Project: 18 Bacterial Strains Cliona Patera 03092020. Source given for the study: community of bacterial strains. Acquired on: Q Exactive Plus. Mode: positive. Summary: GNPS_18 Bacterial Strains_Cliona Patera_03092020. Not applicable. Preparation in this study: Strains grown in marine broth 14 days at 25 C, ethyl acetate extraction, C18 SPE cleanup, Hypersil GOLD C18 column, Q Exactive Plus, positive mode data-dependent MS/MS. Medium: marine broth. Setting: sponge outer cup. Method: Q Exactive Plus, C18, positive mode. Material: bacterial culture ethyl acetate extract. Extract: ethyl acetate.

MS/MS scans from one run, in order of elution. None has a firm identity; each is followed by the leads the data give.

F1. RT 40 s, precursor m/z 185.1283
strong (>30%): 72.081 [C4H10N+] 86.060 [C4H8NO+] 86.096 [C5H12N+] 130.050 140.107 [C8H14NO+] 185.128 [C9H17N2O2+ (precursor)]
medium (5-30%): 84.960 112.112 [C7H14N+] 114.091 [C6H12NO+] 157.134 [C8H17N2O+]
ID: Ion formula probably C9H17N2O2+. Likely class: Carboxylic acids and derivatives.

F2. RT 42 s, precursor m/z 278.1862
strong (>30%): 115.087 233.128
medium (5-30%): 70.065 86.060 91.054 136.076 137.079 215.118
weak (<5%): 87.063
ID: Neutral losses: C2H7N to 233.128. By mass alone: 115.087 C5H11N2O+, 91.054 C7H7+, 86.060 C4H8NO+, 70.065 C4H8N+. Possible markers: 70.065 (proline immonium). Tentative formulas, best first: C15H24N3O2+ (score 0.45, explains 88%).

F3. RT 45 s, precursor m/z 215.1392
strong (>30%): 86.060 [C4H8NO+] 86.096 [C5H12N+] 141.066 [C6H9N2O2+] 187.123 197.129 [C10H17N2O2+] 215.140 [C10H19N2O3+ (precursor)]
medium (5-30%): 70.065 [C4H8N+] 99.068 102.055 [C4H8NO2+] 169.134 [C9H17N2O+]
ID: C10H19N2O3+; most likely C10H18N2O3 as [M+H]+. No structure assigned.
Chance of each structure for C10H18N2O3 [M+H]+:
  CC(C)CC1NC(=O)C(C(C)O)NC1=O: 0.10
  something else: 0.90

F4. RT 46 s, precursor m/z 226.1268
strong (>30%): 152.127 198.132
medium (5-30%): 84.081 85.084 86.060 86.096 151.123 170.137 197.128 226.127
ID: Ion formula C11H17N2O3+; adduct and structure open. The selected precursor is its M+1 isotope peak.

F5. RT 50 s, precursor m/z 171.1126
strong (>30%): 86.096 [C5H12N+] 111.044 [C6H7O2+] 114.091 [C6H12NO+] 126.055 [C6H8NO2+] 126.091 [C7H12NO+] 171.113 [C8H15N2O2+ (precursor)]
medium (5-30%): 72.044 [C3H6NO+] 86.060 [C4H8NO+] 97.065 [C6H9O+] 114.055 [C5H8NO2+]
ID: Ion formula probably C8H15N2O2+.

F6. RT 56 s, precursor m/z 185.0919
strong (>30%): 69.070 [C5H9+] 86.096 [C5H12N+] 130.050 [C5H8NO3+] 140.107 185.092 [C8H13N2O3+ (precursor)]
medium (5-30%): 69.034 [C4H5O+] 84.960 86.060 [C4H8NO+] 112.112 114.091 [C6H12NO+]
ID: Ion formula probably C8H13N2O3+.
Chance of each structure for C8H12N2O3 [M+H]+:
  barbital, CCC1(CC)C(=O)NC(=O)NC1=O: 0.11
  something else: 0.89

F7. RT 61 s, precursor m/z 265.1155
strong (>30%): 265.116 [C11H18N2NaO4+ (precursor)]
medium (5-30%): 91.054 [C7H7+] 113.071 [C5H9N2O+] 182.042 [C6H9NNaO4+] 221.126 [C10H18N2NaO2+]
weak (<5%): 68.049 [C4H6N+] 84.044 [C4H6NO+] 130.050 [C5H8NO3+] 136.075 147.077 [C5H11N2O3+]
ID: Ion formula probably C11H18N2NaO4+.

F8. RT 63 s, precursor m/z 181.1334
strong (>30%): 153.139 [C9H17N2+] 181.133 [C10H17N2O+ (precursor)]
medium (5-30%): 68.050 [C4H6N+] 70.065 [C4H8N+] 86.096 [C5H12N+] 111.968 113.071 [C5H9N2O+] 121.084 124.112 [C8H14N+] 163.087
ID: Ion formula probably C10H17N2O+.
